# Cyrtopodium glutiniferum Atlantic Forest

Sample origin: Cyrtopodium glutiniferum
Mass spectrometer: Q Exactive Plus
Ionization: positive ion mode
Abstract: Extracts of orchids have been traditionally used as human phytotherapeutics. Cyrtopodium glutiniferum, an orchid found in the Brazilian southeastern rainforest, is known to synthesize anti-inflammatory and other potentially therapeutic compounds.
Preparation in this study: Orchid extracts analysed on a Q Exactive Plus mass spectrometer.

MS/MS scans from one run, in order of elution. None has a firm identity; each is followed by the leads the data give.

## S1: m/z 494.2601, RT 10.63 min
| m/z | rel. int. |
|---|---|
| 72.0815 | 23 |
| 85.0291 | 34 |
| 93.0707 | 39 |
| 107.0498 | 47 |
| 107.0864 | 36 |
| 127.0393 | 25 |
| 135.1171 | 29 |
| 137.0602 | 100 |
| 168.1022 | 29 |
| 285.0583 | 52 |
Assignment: Ion formula probably C22H40NO11+. (p = 0.51).
Assigned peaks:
- 168.1022 = C9H14NO2+
- 137.0602 = C8H9O2+
- 135.1171 = C10H15+
- 127.0393 = C6H7O3+
- 107.0864 = C8H11+
- 107.0498 = C7H7O+
- 93.0707 = C7H9+
- 85.0291 = C4H5O2+
- 72.0815 = C4H10N+

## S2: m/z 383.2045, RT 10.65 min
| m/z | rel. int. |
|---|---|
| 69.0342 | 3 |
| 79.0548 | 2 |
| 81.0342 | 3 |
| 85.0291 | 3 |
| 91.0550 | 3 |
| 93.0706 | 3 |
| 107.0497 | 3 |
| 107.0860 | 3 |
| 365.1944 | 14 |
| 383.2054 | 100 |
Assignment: Ranked ion formulas (unconfirmed): C18H32NaO7+ (score 0.42, explains 88%); C24H31O2S+ (score 0.12, explains 81%). Neutral losses: H2O to 365.1944. Small ions: 107.0860 C8H11+, 107.0497 C7H7O+, 93.0706 C7H9+, 91.0550 C7H7+, 85.0291 C4H5O2+, 81.0342 C5H5O+, 79.0548 C6H7+, 69.0342 C4H5O+.

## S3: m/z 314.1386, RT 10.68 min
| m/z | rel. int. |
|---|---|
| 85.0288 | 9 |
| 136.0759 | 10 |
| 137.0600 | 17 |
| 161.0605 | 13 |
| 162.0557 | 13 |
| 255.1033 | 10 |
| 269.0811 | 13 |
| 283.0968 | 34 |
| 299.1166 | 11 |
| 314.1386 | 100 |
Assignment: Ion formula probably C18H20NO4+. (p = 0.65).
Assigned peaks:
- 314.1386 = C18H20NO4+ (precursor)
- 299.1166 = C17H17NO4+•
- 255.1033 = C16H15O3+ (C2H5NO lost)
- 162.0557 = C9H8NO2+
- 161.0605 = C10H9O2+
- 137.0600 = C8H9O2+
- 136.0759 = C8H10NO+
- 85.0288 = C4H5O2+

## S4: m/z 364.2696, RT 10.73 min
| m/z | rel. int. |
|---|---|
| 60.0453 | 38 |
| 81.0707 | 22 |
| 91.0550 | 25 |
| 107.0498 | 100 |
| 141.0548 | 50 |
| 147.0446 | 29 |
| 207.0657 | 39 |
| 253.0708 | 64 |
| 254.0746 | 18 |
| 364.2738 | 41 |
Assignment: Small ions: 107.0498 C7H7O+, 91.0550 C7H7+, 81.0707 C6H9+.

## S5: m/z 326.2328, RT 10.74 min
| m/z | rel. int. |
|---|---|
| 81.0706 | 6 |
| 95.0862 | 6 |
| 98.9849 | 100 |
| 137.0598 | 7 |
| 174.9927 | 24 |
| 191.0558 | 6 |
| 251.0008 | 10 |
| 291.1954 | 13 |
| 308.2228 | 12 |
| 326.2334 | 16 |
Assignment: Ion C18H32NO4+, likely [M+H]+ of C18H31NO4; structure open. Some main peaks are unassigned, so the spectrum may be mixed.

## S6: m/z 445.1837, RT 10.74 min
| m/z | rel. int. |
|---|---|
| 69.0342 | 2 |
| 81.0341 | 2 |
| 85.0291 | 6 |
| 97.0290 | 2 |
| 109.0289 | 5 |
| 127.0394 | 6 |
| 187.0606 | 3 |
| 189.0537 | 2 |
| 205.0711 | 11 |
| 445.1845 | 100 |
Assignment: Ion C22H30NaO8+, likely [M+Na]+ of C22H30O8; structure open. This ion alone may not settle the call. (p = 0.89).
Assigned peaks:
- 445.1845 = C22H30NaO8+ (precursor)
- 205.0711 = C8H13O6+
- 189.0537 = C9H10NaO3+
- 187.0606 = C8H11O5+
- 127.0394 = C6H7O3+
- 109.0289 = C6H5O2+
- 97.0290 = C5H5O2+
- 85.0291 = C4H5O2+
- 81.0341 = C5H5O+
- 69.0342 = C4H5O+

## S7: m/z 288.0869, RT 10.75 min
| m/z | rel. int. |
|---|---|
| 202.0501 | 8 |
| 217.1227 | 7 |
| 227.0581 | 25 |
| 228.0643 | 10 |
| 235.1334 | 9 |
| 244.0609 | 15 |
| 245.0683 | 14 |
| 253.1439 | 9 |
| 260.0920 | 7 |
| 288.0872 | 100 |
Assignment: Ion C15H14NO5+, likely [M+H]+ of C15H13NO5; structure open.

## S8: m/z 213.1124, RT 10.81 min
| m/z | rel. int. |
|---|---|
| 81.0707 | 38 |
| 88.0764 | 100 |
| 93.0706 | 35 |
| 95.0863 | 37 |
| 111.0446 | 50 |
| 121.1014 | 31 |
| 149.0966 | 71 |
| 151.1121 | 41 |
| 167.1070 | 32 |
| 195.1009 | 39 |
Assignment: Neutral losses: CH2O2 to 167.1070, CH2O2 + H2O to 149.0966, C5H8O4 to 81.0707. Small ions: 151.1121 C10H15O+, 149.0966 C10H13O+, 121.1014 C9H13+, 111.0446 C6H7O2+, 95.0863 C7H11+, 93.0706 C7H9+, 88.0764 C4H10NO+, 81.0707 C6H9+.

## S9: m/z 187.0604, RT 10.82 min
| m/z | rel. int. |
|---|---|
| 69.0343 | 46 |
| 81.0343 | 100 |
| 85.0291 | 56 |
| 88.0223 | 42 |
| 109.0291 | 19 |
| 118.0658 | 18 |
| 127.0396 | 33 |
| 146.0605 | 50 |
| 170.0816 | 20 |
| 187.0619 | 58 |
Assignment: Composition C8H11O5+; not identified further. A better scan would help confirm this. (p = 0.92).
Candidates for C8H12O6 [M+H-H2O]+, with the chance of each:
- CC(=O)OC1C(O)C2COC(O2)C1O, p=0.11
- CC(=O)OC1C2OCC(O2)C(O)C1O, p=0.09
- not listed, p=0.80
Assigned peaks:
- 187.0619 = C8H11O5+ (precursor)
- 127.0396 = C6H7O3+ (C2H4O2 lost)
- 109.0291 = C6H5O2+ (C2H6O3 lost)
- 85.0291 = C4H5O2+
- 81.0343 = C5H5O+
- 69.0343 = C4H5O+

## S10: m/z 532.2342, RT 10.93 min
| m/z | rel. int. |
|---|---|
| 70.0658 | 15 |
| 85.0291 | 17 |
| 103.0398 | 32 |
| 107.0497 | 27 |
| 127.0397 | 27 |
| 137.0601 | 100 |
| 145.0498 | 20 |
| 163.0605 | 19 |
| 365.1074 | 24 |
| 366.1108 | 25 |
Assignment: Ranked ion formulas (unconfirmed): C31H34NO7+ (score 0.81, explains 82%). If right, neutral C31H33NO7, [M+H]+. If C31H34NO7+: fragments: 163.0605 C6H11O5+, 145.0498 C6H9O4+, 137.0601 C8H9O2+, 127.0397 C6H7O3+, 107.0497 C7H7O+, 103.0398 C4H7O3+, 85.0291 C4H5O2+, 70.0658 C4H8N+.

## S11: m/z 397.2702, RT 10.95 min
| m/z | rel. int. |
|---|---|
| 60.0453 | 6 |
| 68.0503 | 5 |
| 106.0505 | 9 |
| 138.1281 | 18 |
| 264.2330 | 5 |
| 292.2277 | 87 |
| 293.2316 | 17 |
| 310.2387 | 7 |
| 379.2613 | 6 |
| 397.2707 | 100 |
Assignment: Ion C21H37N2O5+, likely [M+H]+ of C21H36N2O5; structure open. Likely class: Carboxylic acids and derivatives. (p = 0.85).
Assigned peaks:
- 397.2707 = C21H37N2O5+ (precursor)
- 379.2613 = C21H35N2O4+ (H2O lost)
- 310.2387 = C18H32NO3+ (C3H5NO2 lost)
- 292.2277 = C18H30NO2+
- 264.2330 = C17H30NO+
- 138.1281 = C9H16N+
- 106.0505 = C3H8NO3+
- 68.0503 = C4H6N+
- 60.0453 = C2H6NO+

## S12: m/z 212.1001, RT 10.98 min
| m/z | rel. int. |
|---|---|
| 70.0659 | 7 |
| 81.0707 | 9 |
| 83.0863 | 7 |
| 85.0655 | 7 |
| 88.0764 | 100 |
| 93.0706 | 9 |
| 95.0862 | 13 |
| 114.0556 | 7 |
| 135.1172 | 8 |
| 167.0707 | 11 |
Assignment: Small ions: 135.1172 C10H15+, 114.0556 C5H8NO2+, 88.0764 C4H10NO+, 85.0655 C5H9O+, 70.0659 C4H8N+.

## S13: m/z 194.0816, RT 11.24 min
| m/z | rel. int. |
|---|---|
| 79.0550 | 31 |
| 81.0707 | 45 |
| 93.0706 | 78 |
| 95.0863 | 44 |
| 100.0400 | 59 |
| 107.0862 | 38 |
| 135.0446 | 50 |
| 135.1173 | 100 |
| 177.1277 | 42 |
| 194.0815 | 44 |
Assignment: Ion formula probably C10H12NO3+. (p = 0.79).
Assigned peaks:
- 194.0815 = C10H12NO3+ (precursor)
- 135.0446 = C8H7O2+ (C2H5NO lost)
- 107.0862 = C8H11+ (C2HNO3 lost)
- 100.0400 = C4H6NO2+ (C6H6O lost)
- 95.0863 = C7H11+ (C3HNO3 lost)
- 93.0706 = C7H9+
- 81.0707 = C6H9+
- 79.0550 = C6H7+

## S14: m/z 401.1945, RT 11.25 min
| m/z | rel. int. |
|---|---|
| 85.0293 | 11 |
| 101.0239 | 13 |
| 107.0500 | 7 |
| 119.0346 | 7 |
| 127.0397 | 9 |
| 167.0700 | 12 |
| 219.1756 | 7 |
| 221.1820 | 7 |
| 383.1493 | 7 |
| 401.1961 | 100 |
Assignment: Small ions: 127.0397 C6H7O3+, 119.0346 C4H7O4+, 107.0500 C7H7O+, 101.0239 C4H5O3+, 85.0293 C4H5O2+.

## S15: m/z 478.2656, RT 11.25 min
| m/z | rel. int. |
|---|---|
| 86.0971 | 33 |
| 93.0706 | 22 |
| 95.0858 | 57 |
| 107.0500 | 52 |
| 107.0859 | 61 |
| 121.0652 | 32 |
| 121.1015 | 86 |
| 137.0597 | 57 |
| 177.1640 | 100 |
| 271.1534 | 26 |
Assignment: Ion formula probably C22H40NO10+. (p = 0.79).
Assigned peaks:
- 177.1640 = C13H21+
- 137.0597 = C8H9O2+
- 121.1015 = C9H13+
- 121.0652 = C8H9O+
- 107.0859 = C8H11+
- 107.0500 = C7H7O+
- 95.0858 = C7H11+
- 93.0706 = C7H9+

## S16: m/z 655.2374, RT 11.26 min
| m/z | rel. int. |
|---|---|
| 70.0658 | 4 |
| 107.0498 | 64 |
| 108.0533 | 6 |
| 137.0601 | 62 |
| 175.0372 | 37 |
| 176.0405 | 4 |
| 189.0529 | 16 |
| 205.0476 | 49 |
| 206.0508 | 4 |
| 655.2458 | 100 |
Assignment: Small ions: 107.0498 C7H7O+, 70.0658 C4H8N+.

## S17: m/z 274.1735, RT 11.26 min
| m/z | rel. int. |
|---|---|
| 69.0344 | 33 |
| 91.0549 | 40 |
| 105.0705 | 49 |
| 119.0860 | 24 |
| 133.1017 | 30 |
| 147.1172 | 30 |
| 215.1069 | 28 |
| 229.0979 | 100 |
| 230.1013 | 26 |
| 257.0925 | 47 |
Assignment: Ion formula probably C14H25O5+. What was isolated is the M+1 isotope of that ion. (p = 0.66)

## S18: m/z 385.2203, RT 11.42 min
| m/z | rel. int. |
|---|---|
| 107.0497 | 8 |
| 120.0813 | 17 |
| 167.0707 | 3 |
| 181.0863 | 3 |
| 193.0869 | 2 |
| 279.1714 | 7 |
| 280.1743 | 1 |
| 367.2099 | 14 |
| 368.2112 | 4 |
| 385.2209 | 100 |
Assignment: Neutral losses: H2O to 367.2099. Small ions: 120.0813 C8H10N+, 107.0497 C7H7O+.

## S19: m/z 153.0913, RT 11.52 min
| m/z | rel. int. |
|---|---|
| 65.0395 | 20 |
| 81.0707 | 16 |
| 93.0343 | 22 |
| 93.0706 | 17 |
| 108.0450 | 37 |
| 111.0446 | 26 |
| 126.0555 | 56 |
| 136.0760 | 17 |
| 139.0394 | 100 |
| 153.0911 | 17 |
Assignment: Ion C9H13O2+, likely [M+H]+ of C9H12O2; structure open. Some main peaks are unassigned, so the spectrum may be mixed.

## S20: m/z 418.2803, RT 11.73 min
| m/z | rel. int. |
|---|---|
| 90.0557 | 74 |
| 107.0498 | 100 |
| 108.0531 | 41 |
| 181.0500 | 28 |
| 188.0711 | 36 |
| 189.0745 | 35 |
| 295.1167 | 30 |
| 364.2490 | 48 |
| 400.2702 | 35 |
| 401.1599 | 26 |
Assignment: Ion formula probably C21H40NO7+. (p = 0.59).
Assigned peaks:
- 400.2702 = C21H38NO6+ (H2O lost)
- 364.2490 = C21H34NO4+ (3 H2O lost)
- 188.0711 = C11H10NO2+
- 181.0500 = C9H9O4+
- 107.0498 = C7H7O+
- 90.0557 = C3H8NO2+

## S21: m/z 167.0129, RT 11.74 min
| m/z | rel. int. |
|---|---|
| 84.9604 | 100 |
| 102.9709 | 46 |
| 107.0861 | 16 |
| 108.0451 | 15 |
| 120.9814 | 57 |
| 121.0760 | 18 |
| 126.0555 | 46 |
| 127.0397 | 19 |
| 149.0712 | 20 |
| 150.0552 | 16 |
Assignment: Unassigned.

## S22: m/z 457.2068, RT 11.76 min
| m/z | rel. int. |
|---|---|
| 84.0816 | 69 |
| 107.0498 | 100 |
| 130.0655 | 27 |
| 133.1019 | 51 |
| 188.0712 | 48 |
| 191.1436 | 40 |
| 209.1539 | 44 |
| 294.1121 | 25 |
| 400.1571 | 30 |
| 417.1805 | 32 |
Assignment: Neutral losses: C12H20O10 to 133.1019. Small ions: 133.1019 C10H13+, 130.0655 C9H8N+, 107.0498 C7H7O+, 84.0816 C5H10N+.

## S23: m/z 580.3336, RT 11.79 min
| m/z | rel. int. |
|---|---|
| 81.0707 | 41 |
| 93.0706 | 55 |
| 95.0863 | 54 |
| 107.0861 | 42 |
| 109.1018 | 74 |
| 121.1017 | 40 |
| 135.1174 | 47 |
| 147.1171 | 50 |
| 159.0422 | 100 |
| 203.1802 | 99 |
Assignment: Ion C27H50NO12+, likely [M+NH4]+ of C27H46O12; structure open. Likely class: Prenol lipids. (p = 0.96).
Assigned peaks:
- 203.1802 = C15H23+
- 147.1171 = C11H15+
- 135.1174 = C10H15+
- 121.1017 = C9H13+
- 109.1018 = C8H13+
- 107.0861 = C8H11+
- 95.0863 = C7H11+
- 93.0706 = C7H9+
- 81.0707 = C6H9+

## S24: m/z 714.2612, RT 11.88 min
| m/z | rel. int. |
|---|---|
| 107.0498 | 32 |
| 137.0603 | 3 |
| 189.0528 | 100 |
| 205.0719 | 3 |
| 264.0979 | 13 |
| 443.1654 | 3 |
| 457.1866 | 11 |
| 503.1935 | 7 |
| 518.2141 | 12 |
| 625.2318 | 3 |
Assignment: Composition C32H44NO17+; not identified further. A better scan would help confirm this.

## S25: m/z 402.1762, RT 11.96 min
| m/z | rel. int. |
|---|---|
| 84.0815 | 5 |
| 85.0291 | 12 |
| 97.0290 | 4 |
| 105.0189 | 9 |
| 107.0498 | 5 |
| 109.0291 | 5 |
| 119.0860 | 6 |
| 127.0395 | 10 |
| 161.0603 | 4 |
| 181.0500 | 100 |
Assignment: Ion C18H28NO9+, likely [M+NH4]+ of C18H24O9; structure open. (p = 0.79).
Assigned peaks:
- 181.0500 = C9H9O4+
- 161.0603 = C10H9O2+
- 127.0395 = C6H7O3+
- 119.0860 = C9H11+
- 109.0291 = C6H5O2+
- 107.0498 = C7H7O+
- 105.0189 = C3H5O4+
- 97.0290 = C5H5O2+
- 85.0291 = C4H5O2+

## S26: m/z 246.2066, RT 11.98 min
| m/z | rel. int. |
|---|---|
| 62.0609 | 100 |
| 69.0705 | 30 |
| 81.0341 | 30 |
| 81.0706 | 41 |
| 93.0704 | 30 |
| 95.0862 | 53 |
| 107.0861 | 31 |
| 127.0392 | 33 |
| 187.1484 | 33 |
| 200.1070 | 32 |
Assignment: Ion C13H28NO3+, likely [M+H]+ of C13H27NO3; structure open. A better scan would help confirm this. (p = 0.70).
Candidates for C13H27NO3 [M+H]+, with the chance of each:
- CCCCCCCCC(O)CC(=O)NCCO (in silico), p=0.06
- CC(O)CCCCCCCCC(=O)NCCO (in silico), p=0.05
- not listed, p=0.89
Assigned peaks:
- 107.0861 = C8H11+
- 95.0862 = C7H11+
- 93.0704 = C7H9+
- 81.0706 = C6H9+
- 81.0341 = C5H5O+
- 69.0705 = C5H9+
- 62.0609 = C2H8NO+

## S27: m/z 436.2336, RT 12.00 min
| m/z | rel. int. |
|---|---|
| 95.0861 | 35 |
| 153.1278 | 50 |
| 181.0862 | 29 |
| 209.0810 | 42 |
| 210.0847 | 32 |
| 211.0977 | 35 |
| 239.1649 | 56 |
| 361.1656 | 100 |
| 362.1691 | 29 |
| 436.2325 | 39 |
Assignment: Ion formula probably C23H34NO7+. (p = 0.59).
Assigned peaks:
- 436.2325 = C23H34NO7+ (precursor)
- 361.1656 = C20H25O6+ (C3H9NO lost)
- 239.1649 = C14H23O3+
- 211.0977 = C11H15O4+
- 209.0810 = C11H13O4+
- 181.0862 = C10H13O3+
- 153.1278 = C10H17O+
- 95.0861 = C7H11+

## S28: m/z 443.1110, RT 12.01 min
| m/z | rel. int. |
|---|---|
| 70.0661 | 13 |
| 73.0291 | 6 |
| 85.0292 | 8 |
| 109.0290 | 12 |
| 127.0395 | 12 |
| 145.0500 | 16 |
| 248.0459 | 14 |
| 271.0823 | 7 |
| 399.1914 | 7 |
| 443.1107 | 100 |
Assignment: Small ions: 145.0500 C6H9O4+, 127.0395 C6H7O3+, 109.0290 C6H5O2+, 85.0292 C4H5O2+, 73.0291 C3H5O2+.

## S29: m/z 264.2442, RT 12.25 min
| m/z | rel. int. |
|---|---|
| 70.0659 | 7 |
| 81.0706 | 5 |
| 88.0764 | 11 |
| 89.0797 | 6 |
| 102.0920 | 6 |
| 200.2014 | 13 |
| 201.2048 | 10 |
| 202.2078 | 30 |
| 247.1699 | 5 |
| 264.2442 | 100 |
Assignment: Small ions: 81.0706 C6H9+, 70.0659 C4H8N+.

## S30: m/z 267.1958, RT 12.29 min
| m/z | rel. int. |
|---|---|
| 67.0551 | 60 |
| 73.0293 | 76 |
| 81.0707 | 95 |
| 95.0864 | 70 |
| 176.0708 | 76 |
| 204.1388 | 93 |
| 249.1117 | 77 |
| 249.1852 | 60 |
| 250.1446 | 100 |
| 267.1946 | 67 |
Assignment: Neutral losses: H2O to 249.1852. Small ions: 95.0864 C7H11+, 81.0707 C6H9+.

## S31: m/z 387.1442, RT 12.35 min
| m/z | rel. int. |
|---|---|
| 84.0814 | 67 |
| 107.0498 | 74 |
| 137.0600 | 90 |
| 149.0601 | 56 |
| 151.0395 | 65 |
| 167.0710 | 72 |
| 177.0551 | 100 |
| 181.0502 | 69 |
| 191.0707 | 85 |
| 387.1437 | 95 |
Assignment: Small ions: 107.0498 C7H7O+, 84.0814 C5H10N+.

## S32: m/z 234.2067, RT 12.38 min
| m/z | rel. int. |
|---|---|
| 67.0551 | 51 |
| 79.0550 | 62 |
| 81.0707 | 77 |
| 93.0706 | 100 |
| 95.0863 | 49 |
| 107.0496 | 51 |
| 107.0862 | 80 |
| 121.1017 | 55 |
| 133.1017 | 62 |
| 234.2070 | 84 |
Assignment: Ion formula probably C12H28NO3+. This ion alone may not settle the call. (p = 0.57).
Assigned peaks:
- 234.2070 = C12H28NO3+ (precursor)
- 121.1017 = C9H13+
- 107.0862 = C8H11+
- 95.0863 = C7H11+
- 93.0706 = C7H9+
- 81.0707 = C6H9+
- 79.0550 = C6H7+
- 67.0551 = C5H7+

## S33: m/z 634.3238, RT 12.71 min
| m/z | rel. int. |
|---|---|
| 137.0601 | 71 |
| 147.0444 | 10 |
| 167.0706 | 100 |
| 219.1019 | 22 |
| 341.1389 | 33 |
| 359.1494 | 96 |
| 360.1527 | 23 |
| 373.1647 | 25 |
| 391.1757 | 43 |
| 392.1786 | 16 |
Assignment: Unknown.

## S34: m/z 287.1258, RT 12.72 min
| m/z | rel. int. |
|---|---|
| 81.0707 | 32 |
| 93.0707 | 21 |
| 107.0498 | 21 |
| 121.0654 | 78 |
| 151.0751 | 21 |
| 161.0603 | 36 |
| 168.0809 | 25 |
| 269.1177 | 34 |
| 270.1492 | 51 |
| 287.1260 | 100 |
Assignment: Small ions: 121.0654 C8H9O+, 107.0498 C7H7O+, 93.0707 C7H9+, 81.0707 C6H9+.
